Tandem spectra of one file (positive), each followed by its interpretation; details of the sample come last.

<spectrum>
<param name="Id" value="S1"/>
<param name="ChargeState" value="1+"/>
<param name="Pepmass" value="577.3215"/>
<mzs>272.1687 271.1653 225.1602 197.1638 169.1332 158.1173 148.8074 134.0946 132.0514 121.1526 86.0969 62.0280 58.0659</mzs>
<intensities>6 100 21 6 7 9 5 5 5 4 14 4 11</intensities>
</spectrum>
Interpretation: Fragments with one fitting formula: 86.0969 C5H12N+, 58.0659 C3H8N+. No formula scored well. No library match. Observed at 297 s.

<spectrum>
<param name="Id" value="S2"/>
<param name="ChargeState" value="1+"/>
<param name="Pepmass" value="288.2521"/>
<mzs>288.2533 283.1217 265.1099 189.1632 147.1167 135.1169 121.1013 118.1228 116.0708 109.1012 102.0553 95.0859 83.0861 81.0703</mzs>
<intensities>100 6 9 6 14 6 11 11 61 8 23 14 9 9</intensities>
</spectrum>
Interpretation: Likely 2-(dodecylamino)-3-hydroxybutanoic acid, CCCCCCCCCCCCNC(C(=O)O)C(C)O or a close isomer (C16H33NO3, [M+H]+). This scan alone may not settle the call. Observed at 307 s.
Fragment ions: m/z 81.0703 C6H9+; m/z 83.0861 C6H11+; m/z 95.0859 C7H11+ loss of C9H23NO3; m/z 102.0553 C4H8NO2+ loss of C12H26O; m/z 109.1012 C8H13+ loss of C8H21NO3; m/z 116.0708 C5H10NO2+ loss of C11H24O; m/z 118.1228 C6H16NO+ loss of C10H18O2; m/z 121.1013 C9H13+ loss of C7H21NO3; m/z 135.1169 C10H15+ loss of C6H19NO3; m/z 147.1167 C11H15+ loss of C5H19NO3; m/z 189.1632 C14H21+ loss of C2H13NO3; m/z 288.2533 C16H34NO3+ precursor
Candidates for C16H33NO3 [M+H]+, with the chance of each: 0.29 2-(dodecylamino)-3-hydroxybutanoic acid, CCCCCCCCCCCCNC(C(=O)O)C(C)O; 0.05 3-[2-hydroxydodecyl(methyl)amino]propanoic acid, CCCCCCCCCCC(O)CN(C)CCC(=O)O; 0.66 other

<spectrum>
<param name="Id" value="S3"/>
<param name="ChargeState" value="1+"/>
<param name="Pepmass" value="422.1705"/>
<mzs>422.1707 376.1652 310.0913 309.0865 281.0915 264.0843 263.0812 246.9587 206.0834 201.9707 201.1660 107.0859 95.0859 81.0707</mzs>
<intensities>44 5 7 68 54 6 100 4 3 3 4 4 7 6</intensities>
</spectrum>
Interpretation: C23H24N3O5+; most likely C23H23N3O5 as [M+H]+. No structure assigned. Observed at 312 s.
Fragment ions: m/z 81.0707 C6H9+; m/z 95.0859 C7H11+; m/z 107.0859 C8H11+; m/z 263.0812 C16H11N2O2+ loss of C7H13NO3; m/z 281.0915 C16H13N2O3+ loss of C7H11NO2; m/z 309.0865 C17H13N2O4+ loss of C6H11NO; m/z 376.1652 C22H22N3O3+ loss of CH2O2; m/z 422.1707 C23H24N3O5+ precursor
Candidates for C23H23N3O5 [M+H]+, with the chance of each: 0.11 CC(C)CC(NC(=O)c1cc2c([nH]c3ccccc32)c(-c2ccc(CO)o2)n1)C(=O)O (in silico); 0.08 CCC(C)C(NC(=O)c1cc2c([nH]c3ccccc32)c(-c2ccc(CO)o2)n1)C(=O)O (in silico); 0.81 other

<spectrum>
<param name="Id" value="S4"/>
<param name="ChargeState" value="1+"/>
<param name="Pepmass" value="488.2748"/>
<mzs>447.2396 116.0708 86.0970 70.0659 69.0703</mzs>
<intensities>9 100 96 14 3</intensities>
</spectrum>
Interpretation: C26H38N3O6+; most likely C26H37N3O6 as [M+H]+. No structure assigned. Class: Carboxylic acids and derivatives. Observed at 315 s.
Fragment ions: m/z 70.0659 C4H8N+; m/z 86.0970 C5H12N+; m/z 116.0708 C5H10NO2+
Candidates for C26H37N3O6 [M+H]+, with the chance of each: 0.09 CCC(C)C(NC(=O)C(=O)Cc1ccccc1)C(=O)NC(C(=O)N1CCCC1C(=O)O)C(C)CC (in silico); 0.03 CCC(C)C(NC(=O)C(CC(C)C)NC(=O)C(=O)Cc1ccccc1)C(=O)N1CCCC1C(=O)O (in silico); 0.88 other

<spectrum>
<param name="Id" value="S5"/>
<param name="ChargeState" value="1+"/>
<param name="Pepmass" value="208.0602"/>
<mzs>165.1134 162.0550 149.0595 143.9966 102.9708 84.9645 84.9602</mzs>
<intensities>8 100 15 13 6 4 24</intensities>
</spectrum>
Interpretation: C10H10NO4+; most likely C10H9NO4 as [M+H]+. No structure assigned. Observed at 337 s.
Fragment ions: m/z 149.0595 C9H9O2+ loss of CHNO2; m/z 162.0550 C9H8NO2+ loss of CH2O2

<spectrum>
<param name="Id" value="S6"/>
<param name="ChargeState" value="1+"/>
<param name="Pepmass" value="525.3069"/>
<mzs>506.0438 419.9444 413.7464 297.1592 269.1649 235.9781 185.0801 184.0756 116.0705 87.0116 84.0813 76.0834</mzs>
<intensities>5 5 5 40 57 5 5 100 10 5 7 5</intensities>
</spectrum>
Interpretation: Fragments with one fitting formula: 116.0705 C5H10NO2+, 84.0813 C5H10N+. Tentative formulas, best first: C29H41N4O5+ (71% of fragment height). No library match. Observed at 340 s.

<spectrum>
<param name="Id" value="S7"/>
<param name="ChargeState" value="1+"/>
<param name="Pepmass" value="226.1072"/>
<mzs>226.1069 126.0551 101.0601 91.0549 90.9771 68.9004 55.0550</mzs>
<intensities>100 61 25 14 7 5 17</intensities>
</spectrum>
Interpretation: Tentative composition C11H16NO4+. Observed at 343 s.
Fragment ions: m/z 55.0550 C4H7+ loss of C7H9NO4; m/z 91.0549 C7H7+ loss of C4H9NO4; m/z 101.0601 C5H9O2+ loss of C6H7NO2; m/z 126.0551 C6H8NO2+ loss of C5H8O2; m/z 226.1069 C11H16NO4+ precursor
Candidates for C11H15NO4 [M+H]+, with the chance of each: 0.19 5-(3-hydroxy-2-methyl-4-oxo-1-pyridinyl)pentanoic acid, Cc1c(O)c(=O)ccn1CCCCC(=O)O; 0.81 other

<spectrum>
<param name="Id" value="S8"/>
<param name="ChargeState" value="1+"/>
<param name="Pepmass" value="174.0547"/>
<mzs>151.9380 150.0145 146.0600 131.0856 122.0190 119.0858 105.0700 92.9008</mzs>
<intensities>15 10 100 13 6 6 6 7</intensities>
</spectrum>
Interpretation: Tentative composition C10H8NO2+. This spectrum alone may not be enough to confirm it. Observed at 356 s.
Fragment ions: m/z 146.0600 C9H8NO+ loss of CO
Candidates, with the chance of each: 0.13 (2-oxo-2,3-dihydro-1H-indol-3-yl)acetic acid, O=C(O)CC1C(O)=Nc2ccccc21 as [M+H-H2O]+; 0.06 N-Phenylmaleimide, O=C1C=CC(=O)N1c1ccccc1 as [M+H]+; 0.03 2-quinolinecarboxylic acid, O=C(O)c1ccc2ccccc2n1 as [M+H]+; 0.78 other

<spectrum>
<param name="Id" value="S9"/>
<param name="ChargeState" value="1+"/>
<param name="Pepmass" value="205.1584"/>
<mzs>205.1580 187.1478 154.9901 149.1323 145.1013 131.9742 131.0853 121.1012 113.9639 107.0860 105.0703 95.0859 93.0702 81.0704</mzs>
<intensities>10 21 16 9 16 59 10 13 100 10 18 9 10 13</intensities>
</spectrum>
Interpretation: Ion formula C14H21O+; adduct and structure open. Much of the strong signal is not assigned to this ion. Observed at 389 s.

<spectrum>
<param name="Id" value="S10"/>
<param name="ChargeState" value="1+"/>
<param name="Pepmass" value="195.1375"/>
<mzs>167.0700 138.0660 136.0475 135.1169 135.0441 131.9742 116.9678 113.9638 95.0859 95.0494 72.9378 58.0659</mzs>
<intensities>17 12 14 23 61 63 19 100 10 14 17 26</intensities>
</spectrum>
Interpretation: C12H19O2+; most likely C12H18O2 as [M+H]+. No structure assigned. Much of the strong signal is not assigned to this ion. Observed at 399 s.

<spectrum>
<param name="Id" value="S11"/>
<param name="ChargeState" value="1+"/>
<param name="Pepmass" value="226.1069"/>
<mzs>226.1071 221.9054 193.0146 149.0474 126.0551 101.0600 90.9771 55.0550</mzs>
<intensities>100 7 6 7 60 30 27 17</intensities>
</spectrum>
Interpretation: Tentative composition C11H16NO4+. Observed at 406 s.
Fragment ions: m/z 55.0550 C4H7+ loss of C7H9NO4; m/z 101.0600 C5H9O2+ loss of C6H7NO2; m/z 126.0551 C6H8NO2+ loss of C5H8O2; m/z 149.0474 C8H7NO2+•; m/z 226.1071 C11H16NO4+ precursor
Candidates for C11H15NO4 [M+H]+, with the chance of each: 0.20 5-(3-hydroxy-2-methyl-4-oxo-1-pyridinyl)pentanoic acid, Cc1c(O)c(=O)ccn1CCCCC(=O)O; 0.80 other

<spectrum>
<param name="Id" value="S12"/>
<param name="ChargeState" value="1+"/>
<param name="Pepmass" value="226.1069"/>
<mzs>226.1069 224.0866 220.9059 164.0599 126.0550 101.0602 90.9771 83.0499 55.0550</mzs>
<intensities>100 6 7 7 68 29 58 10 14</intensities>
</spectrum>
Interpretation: Tentative composition C11H16NO4+. Observed at 467 s.
Fragment ions: m/z 55.0550 C4H7+ loss of C7H9NO4; m/z 83.0499 C5H7O+ loss of C6H9NO3; m/z 101.0602 C5H9O2+ loss of C6H7NO2; m/z 126.0550 C6H8NO2+ loss of C5H8O2; m/z 226.1069 C11H16NO4+ precursor
Candidates for C11H15NO4 [M+H]+, with the chance of each: 0.19 5-(3-hydroxy-2-methyl-4-oxo-1-pyridinyl)pentanoic acid, Cc1c(O)c(=O)ccn1CCCCC(=O)O; 0.81 other

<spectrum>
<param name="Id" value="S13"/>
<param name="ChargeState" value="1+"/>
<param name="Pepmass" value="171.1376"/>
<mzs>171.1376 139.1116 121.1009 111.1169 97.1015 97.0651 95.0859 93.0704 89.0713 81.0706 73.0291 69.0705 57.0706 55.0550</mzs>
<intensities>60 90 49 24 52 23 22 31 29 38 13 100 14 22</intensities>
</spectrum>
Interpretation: A weak lead: FA 9:1 methyl ester, C10H18O2, [M+H]+. Observed at 476 s.
Fragment ions: m/z 55.0550 C4H7+ loss of C6H12O2; m/z 57.0706 C4H9+ loss of C6H10O2; m/z 69.0705 C5H9+ loss of C5H10O2; m/z 73.0291 C3H5O2+ loss of C7H14; m/z 81.0706 C6H9+ loss of C4H10O2; m/z 93.0704 C7H9+ loss of C3H10O2; m/z 95.0859 C7H11+ loss of C3H8O2; m/z 97.0651 C6H9O+ loss of C4H10O; m/z 97.1015 C7H13+ loss of C3H6O2; m/z 111.1169 C8H15+ loss of C2H4O2; m/z 121.1009 C9H13+ loss of CH6O2; m/z 139.1116 C9H15O+ loss of CH4O; m/z 171.1376 C10H19O2+ precursor

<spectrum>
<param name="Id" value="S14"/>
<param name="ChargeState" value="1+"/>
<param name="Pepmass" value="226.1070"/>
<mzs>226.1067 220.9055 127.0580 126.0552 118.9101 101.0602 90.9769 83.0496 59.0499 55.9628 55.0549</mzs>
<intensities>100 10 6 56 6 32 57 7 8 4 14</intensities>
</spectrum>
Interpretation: Tentative composition C11H16NO4+. Observed at 527 s.
Fragment ions: m/z 55.0549 C4H7+ loss of C7H9NO4; m/z 59.0499 C3H7O+ loss of C8H9NO3; m/z 83.0496 C5H7O+ loss of C6H9NO3; m/z 101.0602 C5H9O2+ loss of C6H7NO2; m/z 126.0552 C6H8NO2+ loss of C5H8O2; m/z 226.1067 C11H16NO4+ precursor
Candidates for C11H15NO4 [M+H]+, with the chance of each: 0.19 5-(3-hydroxy-2-methyl-4-oxo-1-pyridinyl)pentanoic acid, Cc1c(O)c(=O)ccn1CCCCC(=O)O; 0.81 other

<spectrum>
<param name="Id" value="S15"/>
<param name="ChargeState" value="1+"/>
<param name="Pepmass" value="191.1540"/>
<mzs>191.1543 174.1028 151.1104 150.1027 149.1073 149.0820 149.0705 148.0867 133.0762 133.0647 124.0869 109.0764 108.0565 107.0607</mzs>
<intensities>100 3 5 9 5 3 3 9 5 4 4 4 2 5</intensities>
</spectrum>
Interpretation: Ion formula C12H19N2+; adduct and structure open. This ion alone may not settle the call. Observed at 708 s.

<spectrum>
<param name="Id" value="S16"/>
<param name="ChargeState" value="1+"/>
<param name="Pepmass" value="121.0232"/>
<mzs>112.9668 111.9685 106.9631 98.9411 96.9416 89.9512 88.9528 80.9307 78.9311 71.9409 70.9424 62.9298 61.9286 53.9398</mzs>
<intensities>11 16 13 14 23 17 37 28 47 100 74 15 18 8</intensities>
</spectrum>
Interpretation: Reads as inorganic or metal-containing ion. Observed at 717 s.

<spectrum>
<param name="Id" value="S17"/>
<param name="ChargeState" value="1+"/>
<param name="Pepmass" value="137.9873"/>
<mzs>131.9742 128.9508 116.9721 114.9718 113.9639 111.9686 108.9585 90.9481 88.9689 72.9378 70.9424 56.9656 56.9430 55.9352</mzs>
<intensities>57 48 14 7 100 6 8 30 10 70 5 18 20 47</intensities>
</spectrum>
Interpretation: Reads as inorganic or metal-containing ion. Observed at 720 s.

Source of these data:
Species: Rattus norvegicus
MS platform: Q Exactive
Treatment: control diet
Latitude and longitude as deposited: 42.06 N, 87.67 W
Material: feces
Extract: methanol-water methanol-water (1:1)
Method: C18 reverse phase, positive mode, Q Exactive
Strain: Sprague Dawley
Time: time point 1
Title: ONR Primary - Stool and Plasma
